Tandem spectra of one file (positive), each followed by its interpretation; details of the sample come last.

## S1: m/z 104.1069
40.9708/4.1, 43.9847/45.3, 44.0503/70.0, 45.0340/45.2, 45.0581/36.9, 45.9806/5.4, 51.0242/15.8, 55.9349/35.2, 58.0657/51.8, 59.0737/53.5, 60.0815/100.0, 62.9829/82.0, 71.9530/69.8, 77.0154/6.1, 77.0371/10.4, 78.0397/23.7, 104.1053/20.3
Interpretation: [M]+ of C5H14NO, probably Choline, C[N+](C)(C)CCO.
Chance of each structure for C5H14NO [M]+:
- Choline, C[N+](C)(C)CCO 85%
- none of these 15%
Assigned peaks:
- 60.0815 = C3H10N+ protonated trimethylamine
- 58.0657 = C3H8N+ dimethyliminium
- 45.0340 = C2H5O+
- 44.0503 = C2H6N+

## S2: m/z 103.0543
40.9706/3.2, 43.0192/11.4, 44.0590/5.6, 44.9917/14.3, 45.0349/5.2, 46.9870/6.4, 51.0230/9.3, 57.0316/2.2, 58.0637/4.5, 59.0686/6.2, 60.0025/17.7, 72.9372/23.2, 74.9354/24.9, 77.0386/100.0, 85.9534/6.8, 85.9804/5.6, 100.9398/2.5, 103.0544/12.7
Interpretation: By mass alone: 77.0386 C6H5+, 51.0230 C4H3+. Formula candidates: C8H7+, score 0.17. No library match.

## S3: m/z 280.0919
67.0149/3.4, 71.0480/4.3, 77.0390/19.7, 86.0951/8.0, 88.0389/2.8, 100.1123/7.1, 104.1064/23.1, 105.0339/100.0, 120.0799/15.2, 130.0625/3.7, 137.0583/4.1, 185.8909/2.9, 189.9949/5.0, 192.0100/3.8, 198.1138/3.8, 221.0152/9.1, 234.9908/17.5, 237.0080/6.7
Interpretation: Formula candidates: C12H14N3O5+, score 0.58; C8H20NNaO6P+, score 0.16. The first would be C12H13N3O5 as [M+H]+. If C12H14N3O5+: peaks explained: 120.0799 C8H10N+, 105.0339 C7H5O+, 77.0390 C6H5+, 71.0480 C4H7O+. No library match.

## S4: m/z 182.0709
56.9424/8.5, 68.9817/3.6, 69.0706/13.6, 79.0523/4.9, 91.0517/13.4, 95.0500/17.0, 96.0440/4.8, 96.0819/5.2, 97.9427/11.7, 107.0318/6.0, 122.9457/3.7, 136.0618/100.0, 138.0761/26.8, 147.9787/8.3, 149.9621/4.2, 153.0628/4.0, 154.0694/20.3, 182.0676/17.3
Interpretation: No confident formula. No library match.

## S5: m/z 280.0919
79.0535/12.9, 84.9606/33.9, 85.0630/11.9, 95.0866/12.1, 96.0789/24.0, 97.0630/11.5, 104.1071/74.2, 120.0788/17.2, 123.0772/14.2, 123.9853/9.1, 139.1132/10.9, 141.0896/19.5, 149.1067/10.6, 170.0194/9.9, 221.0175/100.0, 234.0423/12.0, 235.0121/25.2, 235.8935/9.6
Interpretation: [M+Na]+ of C8H20NO6P; best candidate, uncertain: Glycero-3-phosphocholine, C[N+](C)(C)CCOP(=O)([O-])OCC(O)CO. Likely class: Glycerophospholipids.
Chance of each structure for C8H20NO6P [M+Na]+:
- Glycero-3-phosphocholine, C[N+](C)(C)CCOP(=O)([O-])OCC(O)CO 62%
- beta-glycerylphosphocholine, C[N+](C)(C)CCOP(=O)([O-])OC(CO)CO 10%
- none of these 28%
Assigned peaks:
- 221.0175 = C5H11NaO6P+
- 123.0772 = C6H12NaO+
- 104.1071 = C5H14NO+
- 97.0630 = C4H10NaO+
- 96.0789 = C4H11NNa+
- 95.0866 = C7H11+
- 79.0535 = C6H7+

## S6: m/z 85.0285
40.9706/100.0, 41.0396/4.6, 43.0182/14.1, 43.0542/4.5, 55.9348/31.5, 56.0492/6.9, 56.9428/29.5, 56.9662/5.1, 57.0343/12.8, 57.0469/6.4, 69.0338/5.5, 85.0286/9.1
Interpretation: Losses from the precursor: CO to 57.0343, C2H2O to 43.0182. By mass alone: 57.0343 C3H5O+, 43.0182 C2H3O+. No confident formula. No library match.

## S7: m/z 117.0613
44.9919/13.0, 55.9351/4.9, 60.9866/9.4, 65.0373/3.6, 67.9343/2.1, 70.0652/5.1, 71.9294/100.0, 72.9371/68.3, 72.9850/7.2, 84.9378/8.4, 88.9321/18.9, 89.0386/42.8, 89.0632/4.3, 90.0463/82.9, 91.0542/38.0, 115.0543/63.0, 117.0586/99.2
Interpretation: By mass alone: 70.0652 C4H8N+. No confident formula. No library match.

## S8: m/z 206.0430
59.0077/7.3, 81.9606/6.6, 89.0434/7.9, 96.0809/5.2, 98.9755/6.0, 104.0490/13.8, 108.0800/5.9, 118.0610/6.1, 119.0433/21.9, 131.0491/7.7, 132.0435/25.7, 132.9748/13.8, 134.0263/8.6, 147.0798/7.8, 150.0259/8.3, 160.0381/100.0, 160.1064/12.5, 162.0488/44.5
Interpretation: Tentative composition C10H8NO4+.
Assigned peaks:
- 160.0381 = C9H6NO2+
- 132.0435 = C8H6NO+
- 131.0491 = C9H7O+
- 104.0490 = C7H6N+

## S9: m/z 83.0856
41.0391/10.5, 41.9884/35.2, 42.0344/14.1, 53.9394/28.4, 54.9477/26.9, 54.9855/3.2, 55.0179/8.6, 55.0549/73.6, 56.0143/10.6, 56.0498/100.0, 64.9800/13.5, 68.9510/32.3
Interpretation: Tentative composition C6H11+. This spectrum alone may not be enough to confirm it. Some main peaks are unassigned, so the spectrum may be mixed.

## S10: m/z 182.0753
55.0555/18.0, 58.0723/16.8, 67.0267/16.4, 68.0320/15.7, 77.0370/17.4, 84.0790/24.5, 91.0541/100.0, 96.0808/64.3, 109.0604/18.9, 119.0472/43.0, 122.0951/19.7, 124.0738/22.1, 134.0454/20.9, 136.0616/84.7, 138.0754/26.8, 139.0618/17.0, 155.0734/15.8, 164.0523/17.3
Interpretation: By mass alone: 96.0808 C6H10N+, 91.0541 C7H7+. Often a marker: 91.0541 (benzyl or tropylium); isomers are possible. No confident formula. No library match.

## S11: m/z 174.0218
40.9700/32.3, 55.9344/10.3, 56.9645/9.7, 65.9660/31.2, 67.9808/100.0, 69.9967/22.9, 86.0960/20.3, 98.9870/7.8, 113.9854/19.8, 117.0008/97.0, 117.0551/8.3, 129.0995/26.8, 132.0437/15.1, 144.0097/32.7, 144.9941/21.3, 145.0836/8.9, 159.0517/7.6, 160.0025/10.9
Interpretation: No confident formula. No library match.

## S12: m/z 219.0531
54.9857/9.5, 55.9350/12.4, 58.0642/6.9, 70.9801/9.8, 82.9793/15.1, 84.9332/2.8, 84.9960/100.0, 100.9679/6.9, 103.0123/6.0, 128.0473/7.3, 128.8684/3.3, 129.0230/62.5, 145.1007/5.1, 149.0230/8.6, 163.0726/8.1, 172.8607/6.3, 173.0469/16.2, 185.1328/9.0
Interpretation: Losses from the precursor: CH2O2 to 173.0469. By mass alone: 58.0642 C3H8N+. No confident formula. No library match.

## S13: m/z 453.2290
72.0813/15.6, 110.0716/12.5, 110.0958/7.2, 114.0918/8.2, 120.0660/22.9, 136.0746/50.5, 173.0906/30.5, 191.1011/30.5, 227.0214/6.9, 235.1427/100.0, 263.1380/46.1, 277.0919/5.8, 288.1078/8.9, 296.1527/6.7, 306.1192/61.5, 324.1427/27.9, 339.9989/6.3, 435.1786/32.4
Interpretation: By mass alone: 114.0918 C6H12NO+, 110.0958 C7H12N+, 72.0813 C4H10N+. No confident formula. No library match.

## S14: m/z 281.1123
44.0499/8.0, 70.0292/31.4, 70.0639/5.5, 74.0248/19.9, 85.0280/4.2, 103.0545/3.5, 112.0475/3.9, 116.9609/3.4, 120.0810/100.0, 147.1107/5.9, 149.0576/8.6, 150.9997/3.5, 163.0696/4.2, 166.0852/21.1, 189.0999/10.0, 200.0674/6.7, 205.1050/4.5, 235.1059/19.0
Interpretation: [M+H]+ of C13H16N2O5; best candidate, uncertain: beta-aspartyl-phenylalanine, NC(CC(=O)NC(Cc1ccccc1)C(=O)O)C(=O)O.
Chance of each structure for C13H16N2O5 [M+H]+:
- beta-aspartyl-phenylalanine, NC(CC(=O)NC(Cc1ccccc1)C(=O)O)C(=O)O 58%
- Asp-Phe, NC(CC(=O)O)C(=O)NC(Cc1ccccc1)C(=O)O 5%
- none of these 37%
Assigned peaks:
- 235.1059 = C12H15N2O3+
- 166.0852 = C9H12NO2+
- 120.0810 = C8H10N+
- 85.0280 = C4H5O2+
- 70.0639 = C4H8N+
- 70.0292 = C3H4NO+
- 44.0499 = C2H6N+

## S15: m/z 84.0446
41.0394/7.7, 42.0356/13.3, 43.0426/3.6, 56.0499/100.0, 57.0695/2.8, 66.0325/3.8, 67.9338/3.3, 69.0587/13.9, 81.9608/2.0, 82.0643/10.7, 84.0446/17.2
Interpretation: C4H6NO+; most likely C4H5NO as [M+H]+. No structure assigned.
Assigned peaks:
- 84.0446 = C4H6NO+ (precursor)
- 56.0499 = C3H6N+
- 41.0394 = C3H5+

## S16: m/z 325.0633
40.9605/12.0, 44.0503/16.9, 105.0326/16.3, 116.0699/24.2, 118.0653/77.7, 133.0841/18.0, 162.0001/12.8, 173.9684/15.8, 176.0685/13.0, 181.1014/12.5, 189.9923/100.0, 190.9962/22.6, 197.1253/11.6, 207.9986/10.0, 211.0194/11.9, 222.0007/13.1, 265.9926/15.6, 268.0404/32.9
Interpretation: By mass alone: 118.0653 C8H8N+, 116.0699 C5H10NO2+, 44.0503 C2H6N+. No confident formula. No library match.

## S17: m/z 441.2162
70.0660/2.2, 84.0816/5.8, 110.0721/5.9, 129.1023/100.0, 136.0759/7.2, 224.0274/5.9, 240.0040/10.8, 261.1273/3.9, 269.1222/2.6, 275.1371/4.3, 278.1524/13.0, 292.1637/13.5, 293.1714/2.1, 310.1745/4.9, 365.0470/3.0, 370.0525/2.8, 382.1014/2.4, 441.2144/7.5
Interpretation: [M+H]+ of C20H32N4O5S; a weak lead is Tyr-Lys-Met, CSCCC(NC(=O)C(CCCCN)NC(=O)C(N)Cc1ccc(O)cc1)C(=O)O or something close to it. Likely class: Polypeptides.
Chance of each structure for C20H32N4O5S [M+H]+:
- Tyr-Lys-Met, CSCCC(NC(=O)C(CCCCN)NC(=O)C(N)Cc1ccc(O)cc1)C(=O)O 60%
- none of these 40%
Assigned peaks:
- 441.2144 = C20H33N4O5S+ (precursor)
- 310.1745 = C15H24N3O4+
- 292.1637 = C15H22N3O3+
- 275.1371 = C15H19N2O3+
- 136.0759 = C8H10NO+
- 129.1023 = C6H13N2O+
- 84.0816 = C5H10N+

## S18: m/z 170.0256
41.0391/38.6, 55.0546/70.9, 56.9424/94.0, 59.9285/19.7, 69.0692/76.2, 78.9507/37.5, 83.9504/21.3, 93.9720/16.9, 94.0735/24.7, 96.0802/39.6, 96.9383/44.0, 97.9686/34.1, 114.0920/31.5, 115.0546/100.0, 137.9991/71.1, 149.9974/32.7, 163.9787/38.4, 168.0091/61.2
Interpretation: Losses from the precursor: CH4O to 137.9991. By mass alone: 55.0546 C4H7+, 41.0391 C3H5+. No confident formula. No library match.

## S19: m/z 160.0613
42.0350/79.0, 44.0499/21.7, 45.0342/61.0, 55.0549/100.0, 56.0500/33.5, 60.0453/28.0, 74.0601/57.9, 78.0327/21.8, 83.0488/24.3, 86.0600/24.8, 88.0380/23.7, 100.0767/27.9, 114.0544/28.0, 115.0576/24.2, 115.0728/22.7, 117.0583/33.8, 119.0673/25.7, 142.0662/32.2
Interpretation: Losses from the precursor: C2H2O3 to 86.0600, C3H2O3 to 74.0601. Formula candidates: C6H10NO4+, score 0.65. If C6H10NO4+: main product ions: 114.0544 C5H8NO2+, 88.0380 C3H6NO2+, 86.0600 C4H8NO+, 83.0488 C5H7O+, 78.0327 C5H4N+, 74.0601 C3H8NO+, 60.0453 C2H6NO+, 56.0500 C3H6N+, 55.0549 C4H7+, 45.0342 C2H5O+, 44.0499 C2H6N+, 42.0350 C2H4N+. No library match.

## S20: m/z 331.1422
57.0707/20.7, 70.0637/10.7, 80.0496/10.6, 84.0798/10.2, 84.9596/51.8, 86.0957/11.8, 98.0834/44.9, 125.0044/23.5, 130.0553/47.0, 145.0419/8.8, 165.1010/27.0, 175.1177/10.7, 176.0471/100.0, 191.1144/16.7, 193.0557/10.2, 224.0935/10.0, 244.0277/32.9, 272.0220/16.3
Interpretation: By mass alone: 86.0957 C5H12N+, 84.0798 C5H10N+, 80.0496 C5H6N+, 70.0637 C4H8N+, 57.0707 C4H9+. No confident formula. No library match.

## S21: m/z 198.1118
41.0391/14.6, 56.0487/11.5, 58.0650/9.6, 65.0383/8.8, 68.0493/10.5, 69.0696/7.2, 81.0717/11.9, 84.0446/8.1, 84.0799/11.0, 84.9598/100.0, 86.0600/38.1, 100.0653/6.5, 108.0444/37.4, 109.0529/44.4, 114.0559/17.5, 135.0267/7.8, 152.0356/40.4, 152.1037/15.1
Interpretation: C10H16NO3+; most likely C10H15NO3 as [M+H]+. No structure assigned.
Assigned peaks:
- 114.0559 = C5H8NO2+
- 108.0444 = C6H6NO+
- 86.0600 = C4H8NO+
- 84.0799 = C5H10N+
- 84.0446 = C4H6NO+
- 69.0696 = C5H9+
- 68.0493 = C4H6N+
- 65.0383 = C5H5+
- 58.0650 = C3H8N+
- 56.0487 = C3H6N+
- 41.0391 = C3H5+

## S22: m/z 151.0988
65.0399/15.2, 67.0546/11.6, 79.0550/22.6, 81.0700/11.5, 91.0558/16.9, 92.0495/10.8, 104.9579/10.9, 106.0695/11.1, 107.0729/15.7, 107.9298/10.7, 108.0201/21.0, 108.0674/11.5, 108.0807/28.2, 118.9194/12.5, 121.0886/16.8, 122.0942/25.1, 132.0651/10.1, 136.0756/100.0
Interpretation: Losses from the precursor: CH2O to 121.0886. By mass alone: 108.0807 C7H10N+, 92.0495 C6H6N+, 81.0700 C6H9+, 79.0550 C6H7+. No confident formula. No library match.

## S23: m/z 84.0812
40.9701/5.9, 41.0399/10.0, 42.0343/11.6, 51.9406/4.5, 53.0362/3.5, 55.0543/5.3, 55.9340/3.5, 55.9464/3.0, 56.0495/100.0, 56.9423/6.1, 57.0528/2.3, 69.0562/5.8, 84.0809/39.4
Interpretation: C5H10N+; most likely C5H9N as [M+H]+. No structure assigned.
Chance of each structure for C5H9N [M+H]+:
- Pentanenitrile, CCCCC#N 22%
- 1,2,3,6-Tetrahydropyridine, C1=CCNCC1 8%
- Tetrahydropyridine, C1=CNCCC1 3%
- none of these 67%
Assigned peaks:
- 84.0809 = C5H10N+ (precursor)
- 56.0495 = C3H6N+
- 55.0543 = C4H7+
- 42.0343 = C2H4N+

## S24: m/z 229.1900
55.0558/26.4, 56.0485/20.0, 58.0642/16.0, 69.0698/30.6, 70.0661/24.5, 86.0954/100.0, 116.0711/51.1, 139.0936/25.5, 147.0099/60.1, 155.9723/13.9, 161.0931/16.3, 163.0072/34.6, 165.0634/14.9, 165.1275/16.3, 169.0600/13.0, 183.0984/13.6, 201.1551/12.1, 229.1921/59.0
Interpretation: Tentative composition C12H25N2O2+.
Assigned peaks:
- 229.1921 = C12H25N2O2+ (precursor)
- 165.1275 = C11H17O+
- 116.0711 = C5H10NO2+
- 86.0954 = C5H12N+
- 70.0661 = C4H8N+
- 69.0698 = C5H9+
- 58.0642 = C3H8N+
- 56.0485 = C3H6N+

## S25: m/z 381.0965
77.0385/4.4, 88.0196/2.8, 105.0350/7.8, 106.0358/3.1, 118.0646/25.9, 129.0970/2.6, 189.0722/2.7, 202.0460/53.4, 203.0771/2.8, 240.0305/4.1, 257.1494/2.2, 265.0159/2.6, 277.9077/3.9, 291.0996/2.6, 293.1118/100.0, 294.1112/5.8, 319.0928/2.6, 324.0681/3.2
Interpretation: By mass alone: 118.0646 C8H8N+. No confident formula. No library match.

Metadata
Sample origin: Homo sapiens
Mass spectrometer: 6545 Q-TOF LC/MS
Title: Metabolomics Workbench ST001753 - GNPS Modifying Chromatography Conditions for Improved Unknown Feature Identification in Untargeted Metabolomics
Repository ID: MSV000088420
